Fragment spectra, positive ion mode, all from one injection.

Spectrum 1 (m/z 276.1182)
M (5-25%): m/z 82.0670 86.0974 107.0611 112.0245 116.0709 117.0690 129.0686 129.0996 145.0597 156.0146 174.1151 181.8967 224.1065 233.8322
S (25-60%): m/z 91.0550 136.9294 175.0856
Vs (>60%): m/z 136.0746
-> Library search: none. Formula: undetermined. Low-mass fragments fit 117.0690 C9H9+, 116.0709 C5H10NO2+, 91.0550 C7H7+. Commonly read as 91.0550 (benzyl or tropylium), though other structures fit. Eluted at 1.8 min.

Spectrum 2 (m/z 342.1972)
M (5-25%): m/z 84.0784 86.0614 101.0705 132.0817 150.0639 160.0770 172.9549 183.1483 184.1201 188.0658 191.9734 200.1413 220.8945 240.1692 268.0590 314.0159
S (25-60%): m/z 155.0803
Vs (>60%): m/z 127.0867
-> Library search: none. Formula: undetermined. Low-mass fragments fit 132.0817 C9H10N+, 127.0867 C6H11N2O+, 101.0705 C4H9N2O+. Eluted at 2.1 min.

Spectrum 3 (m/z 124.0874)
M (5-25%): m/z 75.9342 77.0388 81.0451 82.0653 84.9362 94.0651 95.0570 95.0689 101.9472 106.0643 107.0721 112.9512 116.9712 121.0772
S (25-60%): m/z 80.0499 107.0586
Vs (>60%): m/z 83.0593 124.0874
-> Tentative composition C6H10N3+. Eluted at 6.7 min.

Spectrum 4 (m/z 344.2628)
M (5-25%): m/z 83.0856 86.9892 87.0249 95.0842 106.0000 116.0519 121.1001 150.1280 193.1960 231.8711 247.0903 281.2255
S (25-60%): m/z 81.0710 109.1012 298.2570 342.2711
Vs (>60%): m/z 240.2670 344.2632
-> Tentative composition C19H38NO2S+. This scan alone may not settle the call. Eluted at 6.7 min.

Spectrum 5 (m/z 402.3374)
M (5-25%): m/z 81.0722 97.1008 [C7H13+] 98.9945 102.0472 [C8H6+•] 129.0712 132.0009 136.0803 173.0768 174.9688 184.0754 390.2156 400.2133 400.2959
S (25-60%): m/z 103.0528 138.0895 166.0884
Vs (>60%): m/z 120.0810 [C8H10N+] 121.0647 [C8H9O+]
-> C26H44NO2+; most likely C26H43NO2 as [M+H]+. No structure assigned. Eluted at 7.0 min.

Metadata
Organism or sample type: Actinomyces viscosus
Acquired on: maXis
Strain: Actinomyces viscosus C505
Time: 72 h anaerobic incubation
Material: bacterial culture
Medium: fecal culture medium with bile salts
Method: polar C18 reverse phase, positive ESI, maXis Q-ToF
Extract: methanol
Title: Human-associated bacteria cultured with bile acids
